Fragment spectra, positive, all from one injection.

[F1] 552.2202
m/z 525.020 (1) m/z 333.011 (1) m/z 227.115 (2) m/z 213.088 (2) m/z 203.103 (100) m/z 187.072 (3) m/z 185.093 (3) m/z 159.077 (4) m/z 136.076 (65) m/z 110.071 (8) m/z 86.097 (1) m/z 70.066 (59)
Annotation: Small ions: 136.076 C8H10NO+, 110.071 C5H8N3+, 70.066 C4H8N+. Possible markers: 136.076 (tyrosine immonium), 70.066 (proline immonium). Formula candidates: C25H34N3O11+ (score 0.25, explains 97%). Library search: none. Observed at 83 s.

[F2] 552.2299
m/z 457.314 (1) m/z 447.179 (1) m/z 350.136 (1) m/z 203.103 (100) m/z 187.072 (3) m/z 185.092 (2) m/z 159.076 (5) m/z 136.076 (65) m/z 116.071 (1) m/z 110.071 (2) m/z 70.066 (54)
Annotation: [M+H]+ of C24H33N5O10; a weak lead is CC(NC(=O)C(N)CC(=O)O)C(=O)NC(Cc1ccc(O)cc1)C(=O)N1CCCC1C(=O)NC(CO)C(=O)O or something close to it. Class: Polypeptides. Confidence 0.52. Observed at 85 s.
Candidates for C24H33N5O10 [M+H]+, with the chance of each: CC(NC(=O)C(N)CC(=O)O)C(=O)NC(Cc1ccc(O)cc1)C(=O)N1CCCC1C(=O)NC(CO)C(=O)O: 24%; NCC(=O)NC(CCC(=O)O)C(=O)NC(Cc1ccc(O)cc1)C(=O)N1CCCC1C(=O)NC(CO)C(=O)O (in silico): 3%; not listed: 73%
Peak assignments: 203.103 C8H15N2O4+; 159.076 C6H11N2O3+; 136.076 C8H10NO+; 70.066 C4H8N+

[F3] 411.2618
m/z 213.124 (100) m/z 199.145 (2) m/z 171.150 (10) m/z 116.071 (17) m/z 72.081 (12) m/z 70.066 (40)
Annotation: Likely CC(C)C(N)C(=O)NC(C(=O)N1CCCC1C(=O)N1CCCC1C(=O)O)C(C)C or a close isomer (C20H34N4O5, [M+H]+). Class: Polypeptides. Confidence 0.76. Observed at 86 s.
Candidates for C20H34N4O5 [M+H]+, with the chance of each: CC(C)C(N)C(=O)NC(C(=O)N1CCCC1C(=O)N1CCCC1C(=O)O)C(C)C: 76%; not listed: 24%
Peak assignments: 213.124 C10H17N2O3+; 171.150 C9H19N2O+; 116.071 C5H10NO2+; 72.081 C4H10N+; 70.066 C4H8N+

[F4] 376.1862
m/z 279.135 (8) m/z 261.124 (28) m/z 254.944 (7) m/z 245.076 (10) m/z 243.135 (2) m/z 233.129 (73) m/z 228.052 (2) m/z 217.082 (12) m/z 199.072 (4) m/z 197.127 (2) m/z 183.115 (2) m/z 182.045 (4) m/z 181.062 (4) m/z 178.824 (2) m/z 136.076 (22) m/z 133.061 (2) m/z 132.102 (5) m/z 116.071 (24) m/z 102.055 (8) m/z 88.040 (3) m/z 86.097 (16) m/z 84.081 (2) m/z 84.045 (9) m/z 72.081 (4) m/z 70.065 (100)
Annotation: [M+H]+ of C19H25N3O5; a weak lead is Pro-Tyr-Pro, O=C(NC(Cc1ccc(O)cc1)C(=O)N1CCCC1C(=O)O)C1CCCN1 or something close to it. Confidence 0.67. Observed at 87 s.
Candidates for C19H25N3O5 [M+H]+, with the chance of each: Pro-Tyr-Pro, O=C(NC(Cc1ccc(O)cc1)C(=O)N1CCCC1C(=O)O)C1CCCN1: 67%; not listed: 33%
Peak assignments: 279.135 C14H19N2O4+ loss of C5H7NO; 261.124 C14H17N2O3+; 233.129 C13H17N2O2+; 217.082 C8H13N2O5+; 136.076 C8H10NO+; 132.102 C6H14NO2+; 116.071 C5H10NO2+; 102.055 C4H8NO2+; 86.097 C5H12N+; 84.045 C4H6NO+; 70.065 C4H8N+

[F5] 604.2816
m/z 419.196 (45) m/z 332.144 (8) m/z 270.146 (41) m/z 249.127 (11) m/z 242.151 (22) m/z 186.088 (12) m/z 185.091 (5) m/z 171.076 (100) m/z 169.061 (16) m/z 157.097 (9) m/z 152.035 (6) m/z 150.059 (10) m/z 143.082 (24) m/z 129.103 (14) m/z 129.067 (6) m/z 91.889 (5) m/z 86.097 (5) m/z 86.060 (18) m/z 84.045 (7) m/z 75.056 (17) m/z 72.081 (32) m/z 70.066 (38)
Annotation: Small ions: 171.076 C7H11N2O3+, 169.061 C7H9N2O3+, 157.097 C7H13N2O2+, 143.082 C6H11N2O2+, 129.103 C6H13N2O+, 86.060 C4H8NO+, 84.045 C4H6NO+, 75.056 C2H7N2O+, 72.081 C4H10N+, 70.066 C4H8N+. Possible markers: 70.066 (proline immonium). Formula candidates: C37H38N3O5+ (score 0.12, explains 94%); C29H42N5O7S+ (score 0.08, explains 100%). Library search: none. Observed at 87 s.

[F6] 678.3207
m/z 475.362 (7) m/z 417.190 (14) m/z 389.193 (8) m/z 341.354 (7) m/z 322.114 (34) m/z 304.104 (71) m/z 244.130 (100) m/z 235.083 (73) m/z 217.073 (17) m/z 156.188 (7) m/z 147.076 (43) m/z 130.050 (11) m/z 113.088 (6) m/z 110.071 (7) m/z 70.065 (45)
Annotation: Tentative composition C29H44N9O10+. Class: Polypeptides. Confidence 0.85. Observed at 89 s.
Peak assignments: 244.130 C10H18N3O4+; 235.083 C10H11N4O3+; 217.073 C10H9N4O2+; 147.076 C5H11N2O3+; 130.050 C5H8NO3+; 110.071 C5H8N3+; 70.065 C4H8N+

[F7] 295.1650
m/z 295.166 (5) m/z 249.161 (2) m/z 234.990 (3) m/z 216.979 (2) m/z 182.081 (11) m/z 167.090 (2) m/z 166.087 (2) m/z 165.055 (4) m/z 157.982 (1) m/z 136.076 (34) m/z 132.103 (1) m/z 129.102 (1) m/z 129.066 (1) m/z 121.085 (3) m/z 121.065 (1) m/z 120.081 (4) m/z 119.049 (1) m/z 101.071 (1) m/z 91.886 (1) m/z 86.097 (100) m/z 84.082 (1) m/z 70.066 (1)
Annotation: [M+H]+ of C15H22N2O4; a weak lead is H-Leu-Tyr-OH, CC(C)CC(N)C(=O)NC(Cc1ccc(O)cc1)C(=O)O or something close to it. Class: Carboxylic acids and derivatives. Confidence 0.64. Observed at 89 s.
Candidates for C15H22N2O4 [M+H]+, with the chance of each: H-Leu-Tyr-OH, CC(C)CC(N)C(=O)NC(Cc1ccc(O)cc1)C(=O)O: 64%; Ile-Tyr, CCC(C)C(N)C(=O)NC(Cc1ccc(O)cc1)C(=O)O: 11%; not listed: 25%
Peak assignments: 295.166 C15H23N2O4+ precursor; 182.081 C9H12NO3+; 165.055 C9H9O3+; 136.076 C8H10NO+; 86.097 C5H12N+

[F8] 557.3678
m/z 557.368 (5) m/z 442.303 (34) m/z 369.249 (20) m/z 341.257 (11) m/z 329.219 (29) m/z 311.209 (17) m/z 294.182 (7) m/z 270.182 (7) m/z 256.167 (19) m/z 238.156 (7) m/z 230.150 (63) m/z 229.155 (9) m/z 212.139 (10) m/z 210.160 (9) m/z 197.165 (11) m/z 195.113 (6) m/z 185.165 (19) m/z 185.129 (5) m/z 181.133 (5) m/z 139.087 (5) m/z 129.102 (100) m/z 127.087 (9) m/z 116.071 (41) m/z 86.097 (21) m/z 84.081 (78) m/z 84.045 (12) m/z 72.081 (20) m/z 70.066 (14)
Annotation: [M+H]+ of C26H48N6O7; a weak lead is CCC(C)C(NC(=O)C(NC(=O)C(CCCCN)NC(=O)C(N)C(C)O)C(C)C)C(=O)N1CCCC1C(=O)O or something close to it. Confidence 0.51. Observed at 90 s.
Candidates for C26H48N6O7 [M+H]+, with the chance of each: CCC(C)C(NC(=O)C(NC(=O)C(CCCCN)NC(=O)C(N)C(C)O)C(C)C)C(=O)N1CCCC1C(=O)O: 14%; not listed: 86%
Peak assignments: 557.368 C26H49N6O7+ precursor; 442.303 C21H40N5O5+; 369.249 C18H33N4O4+; 329.219 C15H29N4O4+; 311.209 C15H27N4O3+; 294.182 C15H24N3O3+; 270.182 C13H24N3O3+; 238.156 C12H20N3O2+; 230.150 C10H20N3O3+; 229.155 C11H21N2O3+; 212.139 C10H18N3O2+; 210.160 C11H20N3O+; 197.165 C11H21N2O+; 195.113 C10H15N2O2+; 185.165 C10H21N2O+; 185.129 C9H17N2O2+; 181.133 C10H17N2O+; 139.087 C7H11N2O+; 129.102 C6H13N2O+; 127.087 C6H11N2O+; 116.071 C5H10NO2+; 86.097 C5H12N+; 84.081 C5H10N+; 84.045 C4H6NO+; 72.081 C4H10N+; 70.066 C4H8N+

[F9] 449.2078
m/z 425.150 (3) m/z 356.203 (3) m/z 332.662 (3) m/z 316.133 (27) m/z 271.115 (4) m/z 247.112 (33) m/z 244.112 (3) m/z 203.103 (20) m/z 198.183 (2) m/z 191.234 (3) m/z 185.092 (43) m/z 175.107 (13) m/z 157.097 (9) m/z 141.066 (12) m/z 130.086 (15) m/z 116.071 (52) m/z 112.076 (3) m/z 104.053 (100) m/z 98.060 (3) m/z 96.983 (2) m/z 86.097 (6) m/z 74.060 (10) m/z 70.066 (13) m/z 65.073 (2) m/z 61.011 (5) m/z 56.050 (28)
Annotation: [M+H]+ of C18H32N4O7S; a weak lead is CSCCC(NC(=O)C(NC(=O)C(N)C(C)O)C(C)O)C(=O)N1CCCC1C(=O)O or something close to it. Class: Carboxylic acids and derivatives. Confidence 0.56. Observed at 91 s.
Candidates for C18H32N4O7S [M+H]+, with the chance of each: CSCCC(NC(=O)C(NC(=O)C(N)C(C)O)C(C)O)C(=O)N1CCCC1C(=O)O: 56%; not listed: 44%
Peak assignments: 316.133 C13H22N3O4S+; 247.112 C10H19N2O3S+; 203.103 C8H15N2O4+; 185.092 C8H13N2O3+; 175.107 C7H15N2O3+; 157.097 C7H13N2O2+; 141.066 C6H9N2O2+; 130.086 C6H12NO2+; 116.071 C5H10NO2+; 104.053 C4H10NS+; 86.097 C5H12N+; 74.060 C3H8NO+; 70.066 C4H8N+; 61.011 C2H5S+; 56.050 C3H6N+

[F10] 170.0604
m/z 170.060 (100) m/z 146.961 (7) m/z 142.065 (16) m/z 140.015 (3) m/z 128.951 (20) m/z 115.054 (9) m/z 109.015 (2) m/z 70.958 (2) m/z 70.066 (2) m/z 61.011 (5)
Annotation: Tentatively Indoleacrylic acid, O=C(O)C=Cc1c[nH]c2ccccc12 (C11H9NO2, [M+H-H2O]+). Observed at 92 s.

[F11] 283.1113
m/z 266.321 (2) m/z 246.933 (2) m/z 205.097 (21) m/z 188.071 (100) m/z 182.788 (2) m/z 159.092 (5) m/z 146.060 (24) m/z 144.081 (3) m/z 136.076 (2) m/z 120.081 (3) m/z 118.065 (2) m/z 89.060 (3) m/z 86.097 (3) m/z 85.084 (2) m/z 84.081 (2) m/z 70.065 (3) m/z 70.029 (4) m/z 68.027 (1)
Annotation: Formula candidates: C13H19N2O3S+ (score 0.80, explains 85%). The first would be C13H18N2O3S as [M+H]+. If C13H19N2O3S+: fragment formulas: 205.097 C11H13N2O2+, 188.071 C11H10NO2+, 159.092 C10H11N2+, 146.060 C9H8NO+. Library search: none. Observed at 93 s.

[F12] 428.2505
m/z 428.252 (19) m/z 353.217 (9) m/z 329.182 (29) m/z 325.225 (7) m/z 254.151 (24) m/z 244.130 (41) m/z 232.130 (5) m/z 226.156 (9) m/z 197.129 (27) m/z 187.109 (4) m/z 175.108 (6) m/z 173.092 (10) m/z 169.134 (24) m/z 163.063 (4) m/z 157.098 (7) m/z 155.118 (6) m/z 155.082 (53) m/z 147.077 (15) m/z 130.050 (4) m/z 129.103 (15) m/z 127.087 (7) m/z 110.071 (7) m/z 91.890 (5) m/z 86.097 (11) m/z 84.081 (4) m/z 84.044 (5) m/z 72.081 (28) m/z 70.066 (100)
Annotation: [M+H]+ of C19H33N5O6; a weak lead is CC(C)C(N)C(=O)N1CCCC1C(=O)NCC(=O)NC(C(=O)NCC(=O)O)C(C)C or something close to it. Class: Polypeptides. A better scan would help confirm this. Confidence 0.53. Observed at 95 s.
Candidates for C19H33N5O6 [M+H]+, with the chance of each: CC(C)C(N)C(=O)N1CCCC1C(=O)NCC(=O)NC(C(=O)NCC(=O)O)C(C)C: 53%; not listed: 47%
Peak assignments: 428.252 C19H34N5O6+ precursor; 329.182 C14H25N4O5+ loss of C5H9NO; 325.225 C16H29N4O3+; 254.151 C12H20N3O3+; 244.130 C10H18N3O4+; 232.130 C9H18N3O4+; 226.156 C11H20N3O2+; 197.129 C10H17N2O2+; 187.109 C8H15N2O3+; 175.108 C7H15N2O3+; 173.092 C7H13N2O3+; 169.134 C9H17N2O+; 157.098 C7H13N2O2+; 155.118 C8H15N2O+; 155.082 C7H11N2O2+; 147.077 C5H11N2O3+; 130.050 C5H8NO3+; 129.103 C6H13N2O+; 127.087 C6H11N2O+; 110.071 C5H8N3+; 86.097 C5H12N+; 84.081 C5H10N+; 84.044 C4H6NO+; 72.081 C4H10N+; 70.066 C4H8N+

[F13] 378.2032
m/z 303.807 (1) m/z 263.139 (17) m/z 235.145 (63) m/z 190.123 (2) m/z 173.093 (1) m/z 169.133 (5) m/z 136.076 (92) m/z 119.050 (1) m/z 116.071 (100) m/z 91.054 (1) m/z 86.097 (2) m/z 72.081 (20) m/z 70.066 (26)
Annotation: [M+H]+ of C19H27N3O5; a weak lead is Tyr-Val-Pro, CC(C)C(NC(=O)C(N)Cc1ccc(O)cc1)C(=O)N1CCCC1C(=O)O or something close to it. Class: Carboxylic acids and derivatives. Confidence 0.52. Observed at 97 s.
Candidates for C19H27N3O5 [M+H]+, with the chance of each: Val-Tyr-Pro, CC(C)C(N)C(=O)NC(Cc1ccc(O)cc1)C(=O)N1CCCC1C(=O)O: 27%; Tyr-Val-Pro, CC(C)C(NC(=O)C(N)Cc1ccc(O)cc1)C(=O)N1CCCC1C(=O)O: 20%; not listed: 53%
Peak assignments: 263.139 C14H19N2O3+; 235.145 C13H19N2O2+; 169.133 C9H17N2O+; 136.076 C8H10NO+; 116.071 C5H10NO2+; 72.081 C4H10N+; 70.066 C4H8N+

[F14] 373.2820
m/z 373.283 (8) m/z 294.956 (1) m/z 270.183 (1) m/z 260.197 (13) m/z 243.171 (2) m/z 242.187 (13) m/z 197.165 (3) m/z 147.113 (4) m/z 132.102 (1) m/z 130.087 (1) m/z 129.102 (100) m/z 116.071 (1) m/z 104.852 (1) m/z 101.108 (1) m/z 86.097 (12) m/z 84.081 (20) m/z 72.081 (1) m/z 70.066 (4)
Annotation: [M+H]+ of C18H36N4O4; a weak lead is Lys-Ile-Leu, CCC(C)C(NC(=O)C(N)CCCCN)C(=O)NC(CC(C)C)C(=O)O or something close to it. Class: Polypeptides. Confidence 0.52. Observed at 99 s.
Peak assignments: 373.283 C18H37N4O4+ precursor; 260.197 C12H26N3O3+; 242.187 C12H24N3O2+; 129.102 C6H13N2O+; 86.097 C5H12N+; 84.081 C5H10N+; 70.066 C4H8N+

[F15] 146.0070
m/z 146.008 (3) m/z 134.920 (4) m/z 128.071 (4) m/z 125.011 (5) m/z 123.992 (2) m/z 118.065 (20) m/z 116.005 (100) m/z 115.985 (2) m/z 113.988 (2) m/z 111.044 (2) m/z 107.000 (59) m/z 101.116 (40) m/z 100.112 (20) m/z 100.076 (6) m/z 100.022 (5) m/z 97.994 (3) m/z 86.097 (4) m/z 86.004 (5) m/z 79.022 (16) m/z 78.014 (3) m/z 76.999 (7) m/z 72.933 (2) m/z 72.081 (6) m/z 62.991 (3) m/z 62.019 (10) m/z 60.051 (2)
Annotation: No formula scored well. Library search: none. Observed at 104 s.

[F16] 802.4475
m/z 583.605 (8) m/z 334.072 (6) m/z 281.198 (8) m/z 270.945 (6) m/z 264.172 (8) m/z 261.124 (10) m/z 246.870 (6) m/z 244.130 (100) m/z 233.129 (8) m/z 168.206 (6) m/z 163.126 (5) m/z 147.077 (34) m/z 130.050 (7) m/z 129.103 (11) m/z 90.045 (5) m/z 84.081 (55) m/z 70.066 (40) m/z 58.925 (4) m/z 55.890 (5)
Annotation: [M+H]+ of C38H59N9O10; a weak lead is CC(NC(=O)C(N)CCCCN)C(=O)NC(C(=O)N1CCCC1C(=O)NC(Cc1ccc(O)cc1)C(=O)N1CCCC1C(=O)NC(CCC(N)=O)C(=O)O)C(C)C or something close to it. Class: Carboxylic acids and derivatives. Confidence 0.69. Observed at 104 s.
Candidates for C38H59N9O10 [M+H]+, with the chance of each: CC(NC(=O)C(N)CCCCN)C(=O)NC(C(=O)N1CCCC1C(=O)NC(Cc1ccc(O)cc1)C(=O)N1CCCC1C(=O)NC(CCC(N)=O)C(=O)O)C(C)C: 69%; not listed: 31%
Peak assignments: 281.198 C14H25N4O2+; 261.124 C14H17N2O3+; 244.130 C10H18N3O4+; 233.129 C13H17N2O2+; 147.077 C5H11N2O3+; 130.050 C5H8NO3+; 129.103 C6H13N2O+; 84.081 C5H10N+; 70.066 C4H8N+

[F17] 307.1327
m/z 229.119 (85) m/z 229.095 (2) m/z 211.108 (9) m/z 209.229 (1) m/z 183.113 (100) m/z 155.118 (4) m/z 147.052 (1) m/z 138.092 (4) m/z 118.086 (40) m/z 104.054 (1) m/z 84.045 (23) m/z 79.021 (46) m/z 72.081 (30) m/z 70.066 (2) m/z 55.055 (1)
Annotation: Formula candidates: C12H23N2O5S+ (score 0.81, explains 93%). The first would be C12H22N2O5S as [M+H]+. If C12H23N2O5S+: fragments: 229.119 C10H17N2O4+, 211.108 C10H15N2O3+, 183.113 C9H15N2O2+, 155.118 C8H15N2O+, 138.092 C8H12NO+, 118.086 C5H12NO2+, 84.045 C4H6NO+, 79.021 C2H7OS+, 72.081 C4H10N+. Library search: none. Observed at 106 s.

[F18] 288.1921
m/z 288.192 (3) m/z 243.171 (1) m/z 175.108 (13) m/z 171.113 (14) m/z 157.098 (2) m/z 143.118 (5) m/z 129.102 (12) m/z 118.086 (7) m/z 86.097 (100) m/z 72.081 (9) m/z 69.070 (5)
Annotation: [M+H]+ of C13H25N3O4; a weak lead is Ile-Gly-Val, CCC(C)C(N)C(=O)NCC(=O)NC(C(=O)O)C(C)C or something close to it. Class: Polypeptides. Confidence 0.57. Observed at 110 s.
Candidates for C13H25N3O4 [M+H]+, with the chance of each: Ile-Gly-Val, CCC(C)C(N)C(=O)NCC(=O)NC(C(=O)O)C(C)C: 57%; Leu-Gly-Val, CC(C)CC(N)C(=O)NCC(=O)NC(C(=O)O)C(C)C: 6%; not listed: 37%
Peak assignments: 288.192 C13H26N3O4+ precursor; 175.108 C7H15N2O3+; 171.113 C8H15N2O2+; 143.118 C7H15N2O+; 129.102 C6H13N2O+; 118.086 C5H12NO2+; 86.097 C5H12N+; 72.081 C4H10N+; 69.070 C5H9+

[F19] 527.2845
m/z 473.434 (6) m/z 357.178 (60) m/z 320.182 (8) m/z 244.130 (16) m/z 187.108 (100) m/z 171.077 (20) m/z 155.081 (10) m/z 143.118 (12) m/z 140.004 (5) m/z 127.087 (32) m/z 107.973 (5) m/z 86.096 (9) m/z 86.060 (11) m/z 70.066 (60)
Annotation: C23H39N6O8+; most likely C23H38N6O8 as [M+H]+. No structure assigned. Confidence 0.87. Observed at 110 s.
Peak assignments: 357.178 C15H25N4O6+; 320.182 C13H26N3O6+; 244.130 C10H18N3O4+; 187.108 C8H15N2O3+; 171.077 C7H11N2O3+; 155.081 C7H11N2O2+; 143.118 C7H15N2O+; 127.087 C6H11N2O+; 86.096 C5H12N+; 86.060 C4H8NO+; 70.066 C4H8N+

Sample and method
MS platform: Q Exactive
Preparation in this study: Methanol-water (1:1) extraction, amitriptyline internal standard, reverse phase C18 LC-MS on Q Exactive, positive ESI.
Run details: extract: methanol-water (1:1); run type: medium control; treatment: reference chemical mix; medium: diluted BHI; time: 24 h; setting: anaerobic; method: C18 reverse phase, positive ESI, Q Exactive
Study: Bacteroides thetaiotaomicron
MassIVE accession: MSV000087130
